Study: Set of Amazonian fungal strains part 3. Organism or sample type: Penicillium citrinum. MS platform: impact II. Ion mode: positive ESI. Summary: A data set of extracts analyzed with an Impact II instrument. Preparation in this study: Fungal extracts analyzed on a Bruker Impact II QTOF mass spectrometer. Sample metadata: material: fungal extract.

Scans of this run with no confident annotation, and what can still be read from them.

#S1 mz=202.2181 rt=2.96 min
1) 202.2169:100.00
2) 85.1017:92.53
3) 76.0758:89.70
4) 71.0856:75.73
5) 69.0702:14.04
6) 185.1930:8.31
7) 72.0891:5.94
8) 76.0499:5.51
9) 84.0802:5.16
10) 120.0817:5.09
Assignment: Ion C12H28NO+, likely [M+H]+ of C12H27NO; structure open.
Peak formulas, by exact mass: 69.0702 C5H9+ (C7H19NO lost); 71.0856 C5H11+ (C7H17NO lost); 76.0758 C3H10NO+ (C9H18 lost); 84.0802 C5H10N+ (C7H18O lost); 85.1017 C6H13+ (C6H15NO lost); 202.2169 C12H28NO+ (precursor)

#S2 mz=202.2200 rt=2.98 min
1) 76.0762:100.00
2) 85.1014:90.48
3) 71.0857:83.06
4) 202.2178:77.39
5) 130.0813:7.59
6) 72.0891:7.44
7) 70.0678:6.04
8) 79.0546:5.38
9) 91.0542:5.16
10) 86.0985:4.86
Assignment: No annotation.

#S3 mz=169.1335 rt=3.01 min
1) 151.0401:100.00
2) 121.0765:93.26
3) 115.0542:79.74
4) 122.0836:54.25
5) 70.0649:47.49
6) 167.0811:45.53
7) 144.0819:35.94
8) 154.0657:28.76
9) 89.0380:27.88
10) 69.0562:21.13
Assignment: Tentative composition C9H17N2O+. This scan alone may not settle the call. Some main peaks are unassigned, so the spectrum may be mixed.

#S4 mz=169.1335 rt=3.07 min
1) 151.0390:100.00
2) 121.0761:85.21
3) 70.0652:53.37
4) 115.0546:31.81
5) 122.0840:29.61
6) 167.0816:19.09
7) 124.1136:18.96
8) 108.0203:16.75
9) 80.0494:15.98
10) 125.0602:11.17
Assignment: Tentative composition C9H17N2O+. This scan alone may not settle the call.

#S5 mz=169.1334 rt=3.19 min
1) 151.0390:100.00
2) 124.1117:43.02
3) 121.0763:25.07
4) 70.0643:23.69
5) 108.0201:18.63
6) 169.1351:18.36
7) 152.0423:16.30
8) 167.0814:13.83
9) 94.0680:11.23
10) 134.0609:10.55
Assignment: Tentative composition C9H17N2O+. This scan alone may not settle the call. Some main peaks are unassigned, so the spectrum may be mixed.

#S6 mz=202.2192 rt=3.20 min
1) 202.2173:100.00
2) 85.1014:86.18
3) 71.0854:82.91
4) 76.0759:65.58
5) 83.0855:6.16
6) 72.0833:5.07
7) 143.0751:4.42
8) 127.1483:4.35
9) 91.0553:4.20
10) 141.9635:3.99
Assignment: No confident match or formula.

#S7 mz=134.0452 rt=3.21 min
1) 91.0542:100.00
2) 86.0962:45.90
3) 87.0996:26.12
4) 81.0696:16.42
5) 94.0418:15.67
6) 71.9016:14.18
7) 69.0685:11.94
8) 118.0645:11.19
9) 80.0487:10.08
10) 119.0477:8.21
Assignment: Low-mass fragments fit 80.0487 C5H6N+.

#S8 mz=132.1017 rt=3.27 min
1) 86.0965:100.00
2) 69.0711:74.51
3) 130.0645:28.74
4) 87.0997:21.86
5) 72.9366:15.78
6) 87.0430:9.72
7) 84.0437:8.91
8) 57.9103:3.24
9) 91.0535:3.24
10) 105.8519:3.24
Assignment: Ion formula C6H14NO2+; adduct and structure open. This scan alone may not settle the call.

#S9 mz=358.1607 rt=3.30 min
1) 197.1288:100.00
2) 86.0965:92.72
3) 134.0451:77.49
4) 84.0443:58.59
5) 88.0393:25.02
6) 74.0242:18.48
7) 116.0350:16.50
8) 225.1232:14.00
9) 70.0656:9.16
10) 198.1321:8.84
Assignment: Ion C15H24N3O7+, likely [M+H]+ of C15H23N3O7; structure open.
Peak formulas, by exact mass: 70.0656 C4H8N+; 74.0242 C2H4NO2+; 84.0443 C4H6NO+; 86.0965 C5H12N+; 88.0393 C3H6NO2+; 116.0350 C4H6NO3+; 134.0451 C4H8NO4+; 197.1288 C10H17N2O2+ (C5H7NO5 lost); 225.1232 C11H17N2O3+ (C4H7NO4 lost)

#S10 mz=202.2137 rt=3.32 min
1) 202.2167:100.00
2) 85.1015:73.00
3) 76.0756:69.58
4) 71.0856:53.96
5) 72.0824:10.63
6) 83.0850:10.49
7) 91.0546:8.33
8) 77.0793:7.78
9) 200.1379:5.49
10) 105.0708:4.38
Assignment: Ion C12H28NO+, likely [M+H]+ of C12H27NO; structure open.
Peak formulas, by exact mass: 71.0856 C5H11+ (C7H17NO lost); 76.0756 C3H10NO+ (C9H18 lost); 83.0850 C6H11+ (C6H17NO lost); 85.1015 C6H13+ (C6H15NO lost); 202.2167 C12H28NO+ (precursor)

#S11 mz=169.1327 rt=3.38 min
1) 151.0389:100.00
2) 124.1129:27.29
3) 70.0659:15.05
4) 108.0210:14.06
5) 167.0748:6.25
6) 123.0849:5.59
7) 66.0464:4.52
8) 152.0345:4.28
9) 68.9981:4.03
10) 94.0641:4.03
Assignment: Tentative composition C9H17N2O+. This scan alone may not settle the call. Some main peaks are unassigned, so the spectrum may be mixed.

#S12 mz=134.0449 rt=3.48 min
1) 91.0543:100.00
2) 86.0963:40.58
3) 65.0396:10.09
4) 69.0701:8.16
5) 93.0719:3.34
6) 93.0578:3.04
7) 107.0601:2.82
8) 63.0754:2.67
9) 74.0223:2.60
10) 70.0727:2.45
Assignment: Tentative composition C4H8NO4+. Some main peaks are unassigned, so the spectrum may be mixed.

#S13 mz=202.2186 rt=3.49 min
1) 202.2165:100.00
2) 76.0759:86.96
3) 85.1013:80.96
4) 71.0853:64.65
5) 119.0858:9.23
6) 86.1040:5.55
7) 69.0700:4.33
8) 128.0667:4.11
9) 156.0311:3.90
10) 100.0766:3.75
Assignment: Ion C12H28NO+, likely [M+H]+ of C12H27NO; structure open.
Peak formulas, by exact mass: 69.0700 C5H9+ (C7H19NO lost); 71.0853 C5H11+ (C7H17NO lost); 76.0759 C3H10NO+ (C9H18 lost); 85.1013 C6H13+ (C6H15NO lost); 202.2165 C12H28NO+ (precursor)

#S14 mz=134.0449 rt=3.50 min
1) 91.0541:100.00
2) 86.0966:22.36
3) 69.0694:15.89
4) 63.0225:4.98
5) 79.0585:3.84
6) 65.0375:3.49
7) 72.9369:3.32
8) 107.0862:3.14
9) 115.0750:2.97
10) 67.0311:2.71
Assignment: Tentative composition C4H8NO4+. Some main peaks are unassigned, so the spectrum may be mixed.

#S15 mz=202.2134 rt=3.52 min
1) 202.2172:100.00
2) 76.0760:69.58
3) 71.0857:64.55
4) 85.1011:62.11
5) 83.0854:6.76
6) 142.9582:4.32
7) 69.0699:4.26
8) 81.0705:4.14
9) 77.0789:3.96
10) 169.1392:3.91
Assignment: Ion C12H28NO+, likely [M+H]+ of C12H27NO; structure open.
Peak formulas, by exact mass: 69.0699 C5H9+ (C7H19NO lost); 71.0857 C5H11+ (C7H17NO lost); 76.0760 C3H10NO+ (C9H18 lost); 81.0705 C6H9+ (C6H19NO lost); 83.0854 C6H11+ (C6H17NO lost); 85.1011 C6H13+ (C6H15NO lost); 202.2172 C12H28NO+ (precursor)

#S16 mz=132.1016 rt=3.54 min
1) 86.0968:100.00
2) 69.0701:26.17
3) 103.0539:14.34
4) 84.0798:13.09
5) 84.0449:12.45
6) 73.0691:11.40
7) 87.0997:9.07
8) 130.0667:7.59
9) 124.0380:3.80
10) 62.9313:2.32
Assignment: [M+H]+ of C6H13NO2; a weak lead is Leucine, CC(C)CC(N)C(=O)O or something close to it.
Peak formulas, by exact mass: 69.0701 C5H9+ (CH5NO2 lost); 84.0449 C4H6NO+ (C2H8O lost); 84.0798 C5H10N+ (CH4O2 lost); 86.0968 C5H12N+ (CH2O2 lost)
Structure candidates for C6H13NO2 [M+H]+, most likely first: Leucine, CC(C)CC(N)C(=O)O 0.60; Isoleucine, CCC(C)C(N)C(=O)O 0.05; not listed 0.35

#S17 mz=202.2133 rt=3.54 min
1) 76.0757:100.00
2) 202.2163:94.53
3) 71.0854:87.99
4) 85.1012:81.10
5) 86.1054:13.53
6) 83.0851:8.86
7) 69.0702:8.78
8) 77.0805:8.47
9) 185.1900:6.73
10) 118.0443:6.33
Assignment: Ion C12H28NO+, likely [M+H]+ of C12H27NO; structure open.
Peak formulas, by exact mass: 69.0702 C5H9+ (C7H19NO lost); 71.0854 C5H11+ (C7H17NO lost); 76.0757 C3H10NO+ (C9H18 lost); 83.0851 C6H11+ (C6H17NO lost); 85.1012 C6H13+ (C6H15NO lost); 185.1900 C12H25O+ (NH3 lost); 202.2163 C12H28NO+ (precursor)

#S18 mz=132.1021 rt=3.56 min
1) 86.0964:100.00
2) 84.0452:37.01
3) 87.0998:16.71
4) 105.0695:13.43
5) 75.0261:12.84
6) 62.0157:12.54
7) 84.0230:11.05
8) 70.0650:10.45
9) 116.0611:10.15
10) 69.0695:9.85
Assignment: Ion C6H14NO2+, likely [M+H]+ of C6H13NO2; structure open.
Peak formulas, by exact mass: 69.0695 C5H9+ (CH5NO2 lost); 70.0650 C4H8N+ (C2H6O2 lost); 84.0452 C4H6NO+ (C2H8O lost); 86.0964 C5H12N+ (CH2O2 lost)
Structure candidates for C6H13NO2 [M+H]+, most likely first: Leucine, CC(C)CC(N)C(=O)O 0.13; Norleucine, CCCCC(N)C(=O)O 0.09; Isoleucine, CCC(C)C(N)C(=O)O 0.04; not listed 0.74

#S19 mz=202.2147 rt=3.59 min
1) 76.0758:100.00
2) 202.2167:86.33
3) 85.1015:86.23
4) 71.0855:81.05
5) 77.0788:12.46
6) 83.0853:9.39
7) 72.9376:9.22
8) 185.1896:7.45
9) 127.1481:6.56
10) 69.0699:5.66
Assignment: Ion C12H28NO+, likely [M+H]+ of C12H27NO; structure open.
Peak formulas, by exact mass: 69.0699 C5H9+ (C7H19NO lost); 71.0855 C5H11+ (C7H17NO lost); 76.0758 C3H10NO+ (C9H18 lost); 83.0853 C6H11+ (C6H17NO lost); 85.1015 C6H13+ (C6H15NO lost); 127.1481 C9H19+ (C3H9NO lost); 185.1896 C12H25O+ (NH3 lost); 202.2167 C12H28NO+ (precursor)

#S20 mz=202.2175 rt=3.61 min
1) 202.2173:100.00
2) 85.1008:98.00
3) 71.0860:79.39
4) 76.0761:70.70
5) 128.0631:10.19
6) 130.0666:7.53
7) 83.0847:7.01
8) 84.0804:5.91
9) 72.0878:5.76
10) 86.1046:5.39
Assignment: Ion C12H28NO+, likely [M+H]+ of C12H27NO; structure open.
Peak formulas, by exact mass: 71.0860 C5H11+ (C7H17NO lost); 76.0761 C3H10NO+ (C9H18 lost); 83.0847 C6H11+ (C6H17NO lost); 84.0804 C5H10N+ (C7H18O lost); 85.1008 C6H13+ (C6H15NO lost); 202.2173 C12H28NO+ (precursor)

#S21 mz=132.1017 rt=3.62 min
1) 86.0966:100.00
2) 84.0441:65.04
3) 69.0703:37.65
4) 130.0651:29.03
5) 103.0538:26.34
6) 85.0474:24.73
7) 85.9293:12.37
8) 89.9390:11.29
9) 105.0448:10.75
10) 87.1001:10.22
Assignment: Ion C6H14NO2+, likely [M+H]+ of C6H13NO2; structure open.
Peak formulas, by exact mass: 69.0703 C5H9+ (CH5NO2 lost); 84.0441 C4H6NO+ (C2H8O lost); 86.0966 C5H12N+ (CH2O2 lost)
Structure candidates for C6H13NO2 [M+H]+, most likely first: Norleucine, CCCCC(N)C(=O)O 0.19; Leucine, CC(C)CC(N)C(=O)O 0.07; Isoleucine, CCC(C)C(N)C(=O)O 0.06; not listed 0.68

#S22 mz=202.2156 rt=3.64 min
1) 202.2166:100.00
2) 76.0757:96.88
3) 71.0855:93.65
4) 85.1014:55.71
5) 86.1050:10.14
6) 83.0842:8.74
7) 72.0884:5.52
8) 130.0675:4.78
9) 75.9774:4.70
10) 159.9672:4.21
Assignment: Ion C12H28NO+, likely [M+H]+ of C12H27NO; structure open. This scan alone may not settle the call.
Peak formulas, by exact mass: 71.0855 C5H11+ (C7H17NO lost); 76.0757 C3H10NO+ (C9H18 lost); 85.1014 C6H13+ (C6H15NO lost); 202.2166 C12H28NO+ (precursor)

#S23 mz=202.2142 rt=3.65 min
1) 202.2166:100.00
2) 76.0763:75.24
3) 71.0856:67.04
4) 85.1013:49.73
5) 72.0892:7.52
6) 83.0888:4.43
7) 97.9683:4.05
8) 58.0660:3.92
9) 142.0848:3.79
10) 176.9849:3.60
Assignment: Ion C12H28NO+, likely [M+H]+ of C12H27NO; structure open.
Peak formulas, by exact mass: 58.0660 C3H8N+ (C9H20O lost); 71.0856 C5H11+ (C7H17NO lost); 76.0763 C3H10NO+ (C9H18 lost); 85.1013 C6H13+ (C6H15NO lost); 202.2166 C12H28NO+ (precursor)

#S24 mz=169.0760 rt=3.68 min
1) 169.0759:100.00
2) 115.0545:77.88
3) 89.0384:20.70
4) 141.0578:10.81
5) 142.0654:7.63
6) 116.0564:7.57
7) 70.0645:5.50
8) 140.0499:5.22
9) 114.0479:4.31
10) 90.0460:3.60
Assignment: Tentatively Norharman, c1ccc2c(c1)[nH]c1cnccc12 (C11H8N2, [M+H]+).
Peak formulas, by exact mass: 89.0384 C7H5+ (C4H4N2 lost); 115.0545 C9H7+ (C2H2N2 lost); 140.0499 C10H6N+ (CH3N lost); 141.0578 C10H7N+•; 142.0654 C10H8N+ (HCN lost); 169.0759 C11H9N2+ (precursor)
Structure candidates for C11H8N2 [M+H]+, most likely first: Norharman, c1ccc2c(c1)[nH]c1cnccc12 0.57; 5-Carboline, c1ccc2c(c1)[nH]c1ccncc12 0.05; not listed 0.38

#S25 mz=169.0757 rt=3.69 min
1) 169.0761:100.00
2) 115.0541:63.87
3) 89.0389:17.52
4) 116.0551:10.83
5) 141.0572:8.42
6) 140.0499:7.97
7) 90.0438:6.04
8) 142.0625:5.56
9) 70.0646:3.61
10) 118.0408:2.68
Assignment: Tentatively Norharman, c1ccc2c(c1)[nH]c1cnccc12 (C11H8N2, [M+H]+).
Peak formulas, by exact mass: 89.0389 C7H5+ (C4H4N2 lost); 115.0541 C9H7+ (C2H2N2 lost); 140.0499 C10H6N+ (CH3N lost); 141.0572 C10H7N+•; 169.0761 C11H9N2+ (precursor)
Structure candidates for C11H8N2 [M+H]+, most likely first: Norharman, c1ccc2c(c1)[nH]c1cnccc12 0.57; 5-Carboline, c1ccc2c(c1)[nH]c1ccncc12 0.05; not listed 0.38

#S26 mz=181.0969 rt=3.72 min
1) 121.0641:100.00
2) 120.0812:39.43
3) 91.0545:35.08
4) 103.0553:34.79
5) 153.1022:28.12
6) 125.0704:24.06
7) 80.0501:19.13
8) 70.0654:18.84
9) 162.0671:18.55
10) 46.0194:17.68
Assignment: Tentative composition C9H13N2O2+. May be an in-source fragment.
Peak formulas, by exact mass: 70.0654 C4H8N+ (C5H5NO2 lost); 80.0501 C5H6N+ (C4H7NO2 lost); 91.0545 C7H7+ (C2H6N2O2 lost); 103.0553 C8H7+ (CH6N2O2 lost); 120.0812 C8H10N+ (CH3NO2 lost); 121.0641 C8H9O+ (CH4N2O lost); 125.0704 C6H9N2O+ (C3H4O lost); 153.1022 C8H13N2O+ (CO lost)

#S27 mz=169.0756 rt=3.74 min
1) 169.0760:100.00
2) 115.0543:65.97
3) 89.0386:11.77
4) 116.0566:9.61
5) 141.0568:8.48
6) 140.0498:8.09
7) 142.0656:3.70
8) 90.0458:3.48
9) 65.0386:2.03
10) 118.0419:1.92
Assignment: Tentatively Norharman, c1ccc2c(c1)[nH]c1cnccc12 (C11H8N2, [M+H]+). Likely class: Indoles and derivatives.
Peak formulas, by exact mass: 89.0386 C7H5+ (C4H4N2 lost); 115.0543 C9H7+ (C2H2N2 lost); 140.0498 C10H6N+ (CH3N lost); 141.0568 C10H7N+•; 142.0656 C10H8N+ (HCN lost); 169.0760 C11H9N2+ (precursor)
Structure candidates for C11H8N2 [M+H]+, most likely first: Norharman, c1ccc2c(c1)[nH]c1cnccc12 0.59; 5-Carboline, c1ccc2c(c1)[nH]c1ccncc12 0.05; not listed 0.36

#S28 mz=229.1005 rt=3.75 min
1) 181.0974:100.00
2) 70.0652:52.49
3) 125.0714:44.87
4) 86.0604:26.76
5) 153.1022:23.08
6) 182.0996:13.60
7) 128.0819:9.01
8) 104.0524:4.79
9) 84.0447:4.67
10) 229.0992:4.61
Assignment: [M+H]+ of C10H16N2O2S; a weak lead is cyclo(methionylpropyl), CSCCC1NC(=O)C2CCCN2C1=O or something close to it.
Peak formulas, by exact mass: 70.0652 C4H8N+ (C6H9NO2S lost); 84.0447 C4H6NO+ (C6H11NOS lost); 86.0604 C4H8NO+ (C6H9NOS lost); 104.0524 C4H10NS+ (C6H7NO2 lost); 125.0714 C6H9N2O+ (C4H8OS lost); 153.1022 C8H13N2O+ (C2H4OS lost); 181.0974 C9H13N2O2+ (CH4S lost); 229.0992 C10H17N2O2S+ (precursor)
Structure candidates for C10H16N2O2S [M+H]+, most likely first: cyclo(methionylpropyl), CSCCC1NC(=O)C2CCCN2C1=O 0.56; not listed 0.44

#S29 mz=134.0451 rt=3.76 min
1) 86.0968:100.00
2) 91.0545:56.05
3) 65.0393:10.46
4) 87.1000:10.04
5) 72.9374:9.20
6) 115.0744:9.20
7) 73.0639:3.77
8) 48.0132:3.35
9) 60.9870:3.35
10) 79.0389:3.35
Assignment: Tentative composition C4H8NO4+. This scan alone may not settle the call. Some main peaks are unassigned, so the spectrum may be mixed.

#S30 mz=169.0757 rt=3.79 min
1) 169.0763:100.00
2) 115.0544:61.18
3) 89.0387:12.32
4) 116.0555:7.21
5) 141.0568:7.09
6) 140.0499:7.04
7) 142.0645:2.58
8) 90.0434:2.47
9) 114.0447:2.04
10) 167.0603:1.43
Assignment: Tentatively Norharman, c1ccc2c(c1)[nH]c1cnccc12 (C11H8N2, [M+H]+). Likely class: Indoles and derivatives.
Peak formulas, by exact mass: 89.0387 C7H5+ (C4H4N2 lost); 115.0544 C9H7+ (C2H2N2 lost); 140.0499 C10H6N+ (CH3N lost); 141.0568 C10H7N+•; 142.0645 C10H8N+ (HCN lost); 169.0763 C11H9N2+ (precursor)
Structure candidates for C11H8N2 [M+H]+, most likely first: Norharman, c1ccc2c(c1)[nH]c1cnccc12 0.59; 5-Carboline, c1ccc2c(c1)[nH]c1ccncc12 0.05; not listed 0.36

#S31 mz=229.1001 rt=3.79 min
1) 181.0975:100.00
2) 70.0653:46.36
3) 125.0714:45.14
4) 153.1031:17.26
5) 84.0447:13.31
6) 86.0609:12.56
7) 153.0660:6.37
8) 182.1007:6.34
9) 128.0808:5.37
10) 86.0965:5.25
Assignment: [M+H]+ of C10H16N2O2S; a weak lead is cyclo(methionylpropyl), CSCCC1NC(=O)C2CCCN2C1=O or something close to it.
Peak formulas, by exact mass: 70.0653 C4H8N+ (C6H9NO2S lost); 84.0447 C4H6NO+ (C6H11NOS lost); 86.0609 C4H8NO+ (C6H9NOS lost); 86.0965 C5H12N+ (C5H5NO2S lost); 125.0714 C6H9N2O+ (C4H8OS lost); 153.0660 C7H9N2O2+ (C3H8S lost); 153.1031 C8H13N2O+ (C2H4OS lost); 181.0975 C9H13N2O2+ (CH4S lost)
Structure candidates for C10H16N2O2S [M+H]+, most likely first: cyclo(methionylpropyl), CSCCC1NC(=O)C2CCCN2C1=O 0.57; not listed 0.43

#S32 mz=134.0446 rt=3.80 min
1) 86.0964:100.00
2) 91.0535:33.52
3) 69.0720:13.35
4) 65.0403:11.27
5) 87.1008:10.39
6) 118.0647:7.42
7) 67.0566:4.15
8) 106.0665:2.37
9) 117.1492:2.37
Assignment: Tentative composition C4H8NO4+. This scan alone may not settle the call. Some main peaks are unassigned, so the spectrum may be mixed.

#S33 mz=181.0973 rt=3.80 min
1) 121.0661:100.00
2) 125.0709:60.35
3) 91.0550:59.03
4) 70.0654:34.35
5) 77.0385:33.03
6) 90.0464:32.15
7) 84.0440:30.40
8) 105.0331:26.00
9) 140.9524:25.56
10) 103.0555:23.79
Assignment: Ion formula C9H13N2O2+; adduct and structure open. May be an in-source fragment.
Peak formulas, by exact mass: 70.0654 C4H8N+ (C5H5NO2 lost); 77.0385 C6H5+ (C3H8N2O2 lost); 84.0440 C4H6NO+ (C5H7NO lost); 90.0464 C7H6+•; 91.0550 C7H7+ (C2H6N2O2 lost); 105.0331 C7H5O+ (C2H8N2O lost); 125.0709 C6H9N2O+ (C3H4O lost)

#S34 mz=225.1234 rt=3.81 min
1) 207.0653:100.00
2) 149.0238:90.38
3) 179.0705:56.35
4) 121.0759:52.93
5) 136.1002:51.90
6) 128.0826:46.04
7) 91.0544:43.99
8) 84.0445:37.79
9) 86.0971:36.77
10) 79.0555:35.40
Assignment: Tentative composition C11H17N2O3+.
